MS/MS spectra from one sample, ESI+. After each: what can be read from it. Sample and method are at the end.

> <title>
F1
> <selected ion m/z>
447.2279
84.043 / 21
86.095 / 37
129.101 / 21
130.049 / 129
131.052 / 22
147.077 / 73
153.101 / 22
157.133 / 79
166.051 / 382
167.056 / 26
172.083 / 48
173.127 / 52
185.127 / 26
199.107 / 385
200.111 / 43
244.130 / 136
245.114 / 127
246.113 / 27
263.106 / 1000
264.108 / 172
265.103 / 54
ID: Probably not a sample metabolite as such: magnesium adduct ion, MgC15H36N4O8Na+. Estimated probability 0.65. Retention time: 1.5 min.

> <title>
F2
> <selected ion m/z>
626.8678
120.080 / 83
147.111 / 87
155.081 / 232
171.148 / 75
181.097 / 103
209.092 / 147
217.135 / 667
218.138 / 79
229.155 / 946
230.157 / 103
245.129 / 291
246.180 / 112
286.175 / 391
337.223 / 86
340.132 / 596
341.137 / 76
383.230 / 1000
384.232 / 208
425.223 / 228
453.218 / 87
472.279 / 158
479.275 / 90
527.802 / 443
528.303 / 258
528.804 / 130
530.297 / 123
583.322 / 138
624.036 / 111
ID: Small ions: 147.111 C6H15N2O2+, 120.080 C8H10N+. Retention time: 4.4 min.

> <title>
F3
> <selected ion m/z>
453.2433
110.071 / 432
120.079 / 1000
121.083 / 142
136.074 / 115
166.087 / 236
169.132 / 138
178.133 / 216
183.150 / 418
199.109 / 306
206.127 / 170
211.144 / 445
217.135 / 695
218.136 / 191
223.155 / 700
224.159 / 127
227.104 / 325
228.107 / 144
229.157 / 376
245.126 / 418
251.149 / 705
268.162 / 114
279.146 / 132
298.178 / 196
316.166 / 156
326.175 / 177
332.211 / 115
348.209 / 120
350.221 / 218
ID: Not annotated. Retention time: 5.1 min.

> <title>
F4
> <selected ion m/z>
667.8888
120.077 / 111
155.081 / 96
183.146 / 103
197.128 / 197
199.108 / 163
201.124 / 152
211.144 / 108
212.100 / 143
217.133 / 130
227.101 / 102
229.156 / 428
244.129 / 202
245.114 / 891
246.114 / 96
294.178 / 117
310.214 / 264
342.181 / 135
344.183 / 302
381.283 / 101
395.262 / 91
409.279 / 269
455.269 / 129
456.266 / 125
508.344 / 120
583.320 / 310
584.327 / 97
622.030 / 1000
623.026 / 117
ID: Unknown. Retention time: 5.5 min.

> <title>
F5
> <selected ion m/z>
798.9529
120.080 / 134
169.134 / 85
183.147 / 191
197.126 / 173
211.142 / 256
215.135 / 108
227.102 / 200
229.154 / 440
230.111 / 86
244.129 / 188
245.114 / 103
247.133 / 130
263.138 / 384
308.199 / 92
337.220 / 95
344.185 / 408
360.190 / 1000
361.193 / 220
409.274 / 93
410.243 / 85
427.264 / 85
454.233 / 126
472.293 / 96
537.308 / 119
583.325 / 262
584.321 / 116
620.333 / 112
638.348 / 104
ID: Small ions: 169.134 C9H17N2O+, 120.080 C8H10N+. Retention time: 5.9 min.

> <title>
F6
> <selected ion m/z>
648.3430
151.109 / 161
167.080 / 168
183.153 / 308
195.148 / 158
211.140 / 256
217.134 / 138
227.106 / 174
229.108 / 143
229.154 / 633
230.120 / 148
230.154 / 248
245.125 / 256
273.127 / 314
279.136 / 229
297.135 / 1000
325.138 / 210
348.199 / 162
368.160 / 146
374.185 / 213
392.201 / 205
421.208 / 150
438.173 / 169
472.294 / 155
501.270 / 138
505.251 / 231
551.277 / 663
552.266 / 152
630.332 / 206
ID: Precursor loses H2O to 630.332. Retention time: 6.0 min.

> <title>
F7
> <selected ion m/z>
440.1906
105.068 / 60 "C8H9+"
117.090 / 39
167.060 / 99 "C11H7N2+"
185.069 / 202 "C11H9N2O+"
186.078 / 91
193.021 / 41
194.062 / 37
195.054 / 153 "C12H7N2O+"
199.076 / 85
213.066 / 163 "C12H9N2O2+"
231.132 / 36
252.061 / 42 "C10H10N3O5+ (C12H16N2 lost)"
252.116 / 45
261.084 / 57
262.132 / 64 "C17H16N3+ (C5H10N2O5 lost)"
267.141 / 46
278.081 / 175 "C17H12NO3+ (C5H14N4O2 lost)"
279.079 / 139
280.145 / 1000
281.149 / 119
293.173 / 36
301.093 / 38
308.140 / 89 "C18H18N3O2+ (C4H8N2O3 lost)"
332.135 / 105
348.242 / 43
370.066 / 38
377.687 / 39
396.241 / 37
ID: Ion C22H26N5O5+, likely [M+H]+ of C22H25N5O5; structure open. A better scan would help confirm this. Estimated probability 0.74. Retention time: 6.0 min.
Possible structures for C22H25N5O5 [M+H]+ (probability): 0.13 CC(C)CC(NC(=O)c1cc2c(cn1)[nH]c1ccccc12)C(=O)NC(CC(N)=O)C(=O)O (in silico); 0.87 none of these

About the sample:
Sample origin: Staphylococcus aureus
Instrument: impact
Time: 3.75 h
Method: positive polarity, MS2
Strain: D592
Medium: CA-MHB
Data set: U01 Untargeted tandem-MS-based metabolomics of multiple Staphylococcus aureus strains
